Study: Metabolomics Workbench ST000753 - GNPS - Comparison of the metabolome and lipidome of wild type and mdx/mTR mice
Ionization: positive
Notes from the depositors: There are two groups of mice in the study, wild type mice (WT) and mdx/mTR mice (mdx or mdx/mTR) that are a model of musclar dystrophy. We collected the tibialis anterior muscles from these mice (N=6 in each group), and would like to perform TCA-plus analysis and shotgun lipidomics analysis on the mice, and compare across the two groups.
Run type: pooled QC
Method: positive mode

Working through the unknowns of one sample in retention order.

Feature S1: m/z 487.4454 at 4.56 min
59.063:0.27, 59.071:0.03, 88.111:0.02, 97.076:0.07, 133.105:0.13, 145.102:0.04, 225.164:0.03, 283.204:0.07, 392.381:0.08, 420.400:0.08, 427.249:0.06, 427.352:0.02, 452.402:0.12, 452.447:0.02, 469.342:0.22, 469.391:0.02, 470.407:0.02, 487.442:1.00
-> Fragments with one fitting formula: 145.102 C11H13+, 97.076 C5H9N2+.

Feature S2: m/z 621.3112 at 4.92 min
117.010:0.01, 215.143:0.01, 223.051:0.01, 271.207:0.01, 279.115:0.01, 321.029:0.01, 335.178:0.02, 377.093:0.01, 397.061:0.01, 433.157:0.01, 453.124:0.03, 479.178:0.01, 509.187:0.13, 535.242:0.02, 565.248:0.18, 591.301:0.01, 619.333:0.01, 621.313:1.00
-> Likely formula C33H50O7P2 ([M+H]+, ion C33H51O7P2+).
Fragment ions: m/z 223.051 C11H12O3P+ | m/z 271.207 C19H27O+ | m/z 279.115 C15H20O3P+ | m/z 321.029 C11H15O7P2+ | m/z 377.093 C15H23O7P2+ | m/z 453.124 C21H27O7P2+ | m/z 509.187 C25H35O7P2+ | m/z 565.248 C29H43O7P2+ | m/z 591.301 C32H49O6P2+ | m/z 621.313 C33H51O7P2+ precursor
Chance of each structure for C33H50O7P2 [M+H]+: CC(C)(C)c1ccc(OP2OCC3(CO2)COP(=O)(Oc2ccc(C(C)(C)C)cc2C(C)(C)C)OC3)c(C(C)(C)C)c1: 0.30 | CC(C)(C)c1ccc(OP2(=O)OCC3(CO2)COP(=O)(c2ccc(C(C)(C)C)cc2C(C)(C)C)OC3)c(C(C)(C)C)c1 (in silico): 0.04 | other: 0.66

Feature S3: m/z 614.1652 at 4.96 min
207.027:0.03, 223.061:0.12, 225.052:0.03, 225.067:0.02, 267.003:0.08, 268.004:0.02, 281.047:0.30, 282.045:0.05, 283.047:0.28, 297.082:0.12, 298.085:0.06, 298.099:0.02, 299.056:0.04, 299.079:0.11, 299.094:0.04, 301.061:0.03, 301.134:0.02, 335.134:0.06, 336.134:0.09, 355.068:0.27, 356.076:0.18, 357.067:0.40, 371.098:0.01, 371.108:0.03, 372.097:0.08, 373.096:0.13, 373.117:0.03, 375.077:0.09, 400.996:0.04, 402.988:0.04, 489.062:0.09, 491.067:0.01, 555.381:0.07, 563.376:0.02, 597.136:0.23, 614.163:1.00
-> Candidate ion formulas, none certain: C28H28N3O13+ 0.12. Neutral losses: NH3 to 597.136.
